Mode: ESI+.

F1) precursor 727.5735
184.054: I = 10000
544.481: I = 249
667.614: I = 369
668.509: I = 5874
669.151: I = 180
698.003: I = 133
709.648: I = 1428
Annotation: Best ion formula, uncertain: C41H80N2O6P+. A better scan would help confirm this. Some main peaks are unassigned, so the spectrum may be mixed. RT 17.2 min.

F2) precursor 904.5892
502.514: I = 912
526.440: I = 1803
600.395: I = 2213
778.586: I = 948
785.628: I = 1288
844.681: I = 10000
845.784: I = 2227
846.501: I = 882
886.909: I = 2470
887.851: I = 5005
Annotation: Best ion formula, uncertain: C47H87NO13P+. RT 17.2 min.

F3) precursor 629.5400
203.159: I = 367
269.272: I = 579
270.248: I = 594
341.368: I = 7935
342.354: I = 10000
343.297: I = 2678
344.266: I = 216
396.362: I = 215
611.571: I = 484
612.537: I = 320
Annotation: Best ion formula, uncertain: C41H71O4+. What was isolated is the M+2 isotope of that ion. RT 17.4 min.

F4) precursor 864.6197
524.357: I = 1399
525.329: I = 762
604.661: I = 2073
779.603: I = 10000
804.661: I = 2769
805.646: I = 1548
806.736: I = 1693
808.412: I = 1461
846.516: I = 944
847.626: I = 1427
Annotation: Best ion formula, uncertain: C46H90NO11S+. A better scan would help confirm this. RT 17.5 min.

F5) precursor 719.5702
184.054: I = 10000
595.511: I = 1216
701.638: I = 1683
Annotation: Best ion formula, uncertain: C39H80N2O7P+. A better scan would help confirm this. RT 17.5 min.

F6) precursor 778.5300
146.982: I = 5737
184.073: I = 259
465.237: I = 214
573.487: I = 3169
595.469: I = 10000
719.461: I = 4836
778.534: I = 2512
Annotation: Fragments: 719.461 C39H69NaO8P+, 146.982 C2H5NaO4P+. Best ion formula, uncertain: C42H78NNaO8P+. Class: Glycerophospholipids. RT 17.5 min.

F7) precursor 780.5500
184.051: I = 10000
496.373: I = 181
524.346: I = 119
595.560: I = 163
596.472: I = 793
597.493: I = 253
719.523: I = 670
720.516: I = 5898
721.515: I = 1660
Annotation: Tentatively the lipid PC 36:5 (C44H78NO8P, [M+H]+). A better scan would help confirm this. RT 17.6 min.

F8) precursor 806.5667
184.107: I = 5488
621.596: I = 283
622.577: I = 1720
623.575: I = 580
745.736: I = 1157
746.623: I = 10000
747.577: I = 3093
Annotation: Assigned ions: 623.575 C43H75O2+, 622.577 C39H76NO4+. Best ion formula, uncertain: C46H81NO8P+. Some main peaks are unassigned, so the spectrum may be mixed. RT 17.6 min.

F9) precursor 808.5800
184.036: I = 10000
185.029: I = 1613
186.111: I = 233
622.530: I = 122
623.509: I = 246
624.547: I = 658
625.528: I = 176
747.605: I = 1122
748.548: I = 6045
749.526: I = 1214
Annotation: Tentatively the lipid PC 38:5 (C46H82NO8P, [M+H]+). RT 17.7 min.

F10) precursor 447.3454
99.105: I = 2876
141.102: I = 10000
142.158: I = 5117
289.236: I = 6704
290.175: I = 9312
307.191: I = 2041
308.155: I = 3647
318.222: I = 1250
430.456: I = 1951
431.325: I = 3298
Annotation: Best ion formula, uncertain: C28H47O4+. A better scan would help confirm this. Some main peaks are unassigned, so the spectrum may be mixed. RT 17.8 min.

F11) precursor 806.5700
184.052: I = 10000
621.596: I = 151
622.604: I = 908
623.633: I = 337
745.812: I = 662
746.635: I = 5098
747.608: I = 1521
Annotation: Best ion formula, uncertain: C46H81NO8P+. A better scan would help confirm this. RT 18.0 min.

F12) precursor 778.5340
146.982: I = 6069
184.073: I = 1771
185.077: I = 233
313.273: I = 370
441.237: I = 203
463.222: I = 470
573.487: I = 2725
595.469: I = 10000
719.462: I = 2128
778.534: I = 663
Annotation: Losses from the precursor: C3H9N to 719.462. Main product ions: 719.462 C39H69NaO8P+, 146.982 C2H5NaO4P+. Best ion formula, uncertain: C42H78NNaO8P+. Class: Glycerophospholipids. RT 18.0 min.

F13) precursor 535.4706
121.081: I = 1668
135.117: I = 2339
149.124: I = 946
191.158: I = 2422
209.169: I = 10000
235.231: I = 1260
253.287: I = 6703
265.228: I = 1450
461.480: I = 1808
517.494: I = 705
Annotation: Ion formula C34H63O4+; adduct and structure open. A better scan would help confirm this. RT 18.1 min.

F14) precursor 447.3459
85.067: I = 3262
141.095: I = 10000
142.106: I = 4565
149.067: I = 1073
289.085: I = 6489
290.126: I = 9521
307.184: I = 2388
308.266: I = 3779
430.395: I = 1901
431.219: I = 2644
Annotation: Best ion formula, uncertain: C28H47O4+. Some main peaks are unassigned, so the spectrum may be mixed. RT 18.1 min.

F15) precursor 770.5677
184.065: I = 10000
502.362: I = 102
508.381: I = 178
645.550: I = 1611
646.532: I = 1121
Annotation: Best ion formula, uncertain: C43H81NO8P+. Class: Glycerophospholipids. A better scan would help confirm this. RT 18.2 min.

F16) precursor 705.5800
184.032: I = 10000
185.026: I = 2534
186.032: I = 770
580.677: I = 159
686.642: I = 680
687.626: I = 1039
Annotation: Best ion formula, uncertain: C40H82O7P+. A better scan would help confirm this. RT 18.5 min.

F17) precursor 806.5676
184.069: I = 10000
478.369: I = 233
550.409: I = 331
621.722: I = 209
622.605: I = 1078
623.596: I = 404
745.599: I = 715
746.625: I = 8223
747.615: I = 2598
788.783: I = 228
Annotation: Best ion formula, uncertain: C46H81NO8P+. A better scan would help confirm this. RT 18.6 min.

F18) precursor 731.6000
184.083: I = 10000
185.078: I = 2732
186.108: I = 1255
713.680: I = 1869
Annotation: Best ion formula, uncertain: C41H84N2O6P+. A better scan would help confirm this. RT 18.7 min.

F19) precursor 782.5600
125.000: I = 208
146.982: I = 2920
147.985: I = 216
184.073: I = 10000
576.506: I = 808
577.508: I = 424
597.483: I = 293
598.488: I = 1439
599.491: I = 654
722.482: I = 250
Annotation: Best ion formula, uncertain: C42H82NNaO8P+. A better scan would help confirm this. RT 19.0 min.

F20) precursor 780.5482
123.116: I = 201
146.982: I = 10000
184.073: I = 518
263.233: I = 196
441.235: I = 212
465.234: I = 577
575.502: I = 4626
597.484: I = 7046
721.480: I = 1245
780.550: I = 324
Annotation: Assigned ions: 465.234 C23H39NaO6P+, 146.982 C2H5NaO4P+. C42H80NNaO8P+; most likely C42H80NO8P as [M+Na]+. No structure assigned. Class: Glycerophospholipids. RT 19.1 min.

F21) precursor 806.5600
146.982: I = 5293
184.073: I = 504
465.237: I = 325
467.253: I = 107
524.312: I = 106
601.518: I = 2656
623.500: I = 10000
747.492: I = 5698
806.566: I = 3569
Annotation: Best ion formula, uncertain: C44H82NNaO8P+. Class: Glycerophospholipids. A better scan would help confirm this. RT 19.2 min.

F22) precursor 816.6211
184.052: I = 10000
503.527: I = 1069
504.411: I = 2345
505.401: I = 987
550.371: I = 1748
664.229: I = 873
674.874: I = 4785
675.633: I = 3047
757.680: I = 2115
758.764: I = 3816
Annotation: Best ion formula, uncertain: C44H87N3O8P+. Another ion of the same compound would help confirm this. RT 19.3 min.

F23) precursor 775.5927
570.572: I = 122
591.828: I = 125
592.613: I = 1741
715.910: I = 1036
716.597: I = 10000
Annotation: Tentatively the lipid PC 34:2 (C42H80NO8P, [M+NH4]+). RT 19.4 min.

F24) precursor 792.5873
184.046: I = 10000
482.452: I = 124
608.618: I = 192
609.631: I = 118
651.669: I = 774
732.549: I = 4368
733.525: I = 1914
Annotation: Best ion formula, uncertain: C46H83NO7P+. A better scan would help confirm this. RT 19.5 min.

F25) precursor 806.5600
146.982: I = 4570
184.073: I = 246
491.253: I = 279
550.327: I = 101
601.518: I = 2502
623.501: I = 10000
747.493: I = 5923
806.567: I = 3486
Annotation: Assigned ions: 747.493 C41H73NaO8P+, 146.982 C2H5NaO4P+. Likely the lipid PC 36:3 (C44H82NO8P, [M+Na]+). RT 19.6 min.

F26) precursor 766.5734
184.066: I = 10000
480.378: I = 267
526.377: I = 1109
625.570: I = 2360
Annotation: Best ion formula, uncertain: C44H81NO7P+. A better scan would help confirm this. RT 19.7 min.

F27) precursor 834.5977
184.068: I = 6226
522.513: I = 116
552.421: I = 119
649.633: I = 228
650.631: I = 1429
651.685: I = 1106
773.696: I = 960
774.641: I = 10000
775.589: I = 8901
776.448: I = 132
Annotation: Best ion formula, uncertain: C48H85NO8P+. Some main peaks are unassigned, so the spectrum may be mixed. RT 19.8 min.

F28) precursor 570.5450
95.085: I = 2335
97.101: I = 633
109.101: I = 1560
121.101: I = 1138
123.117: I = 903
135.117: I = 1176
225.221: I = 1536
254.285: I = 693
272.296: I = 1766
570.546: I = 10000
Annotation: Best ion formula, uncertain: C35H72NO4+. A better scan would help confirm this. RT 19.9 min.

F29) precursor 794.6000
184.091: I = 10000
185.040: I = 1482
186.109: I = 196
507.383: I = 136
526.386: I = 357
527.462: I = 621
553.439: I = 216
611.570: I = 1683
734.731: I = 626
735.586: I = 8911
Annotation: Best ion formula, uncertain: C46H85NO7P+. A better scan would help confirm this. RT 19.9 min.

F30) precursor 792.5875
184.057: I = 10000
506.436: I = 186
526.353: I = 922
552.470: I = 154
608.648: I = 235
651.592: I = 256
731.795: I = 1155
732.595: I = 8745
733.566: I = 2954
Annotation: Best ion formula, uncertain: C46H83NO7P+. A better scan would help confirm this. RT 20.0 min.

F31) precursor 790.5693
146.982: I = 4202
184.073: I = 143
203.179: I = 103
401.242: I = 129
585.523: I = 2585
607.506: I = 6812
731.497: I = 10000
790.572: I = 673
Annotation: Losses from the precursor: C3H9N to 731.497. Main product ions: 731.497 C41H73NaO7P+, 146.982 C2H5NaO4P+. C44H82NNaO7P+; most likely C44H82NO7P as [M+Na]+. No structure assigned. Class: Glycerophospholipids. RT 20.0 min.

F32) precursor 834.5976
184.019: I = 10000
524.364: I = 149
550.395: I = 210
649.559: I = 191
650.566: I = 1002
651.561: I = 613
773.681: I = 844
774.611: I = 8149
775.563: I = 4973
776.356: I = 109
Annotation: Best ion formula, uncertain: C48H85NO8P+. A better scan would help confirm this. RT 20.2 min.

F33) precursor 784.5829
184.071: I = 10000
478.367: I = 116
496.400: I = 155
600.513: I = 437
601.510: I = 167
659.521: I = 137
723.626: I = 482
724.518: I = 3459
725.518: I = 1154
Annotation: Ion formula C44H83NO8P+; adduct and structure open. RT 20.3 min.

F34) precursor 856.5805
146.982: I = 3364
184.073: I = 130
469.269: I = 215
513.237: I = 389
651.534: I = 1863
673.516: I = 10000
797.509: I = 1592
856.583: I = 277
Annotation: Losses from the precursor: C3H9N to 797.509. Fragments: 797.509 C45H75NaO8P+, 146.982 C2H5NaO4P+. Tentatively the lipid PC 40:6 (C48H84NO8P, [M+Na]+). RT 20.3 min.

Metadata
MS platform: LTQ Velos ETD
Run type: pooled QC
Method: LC-MS/MS lipidomics, positive mode
Project: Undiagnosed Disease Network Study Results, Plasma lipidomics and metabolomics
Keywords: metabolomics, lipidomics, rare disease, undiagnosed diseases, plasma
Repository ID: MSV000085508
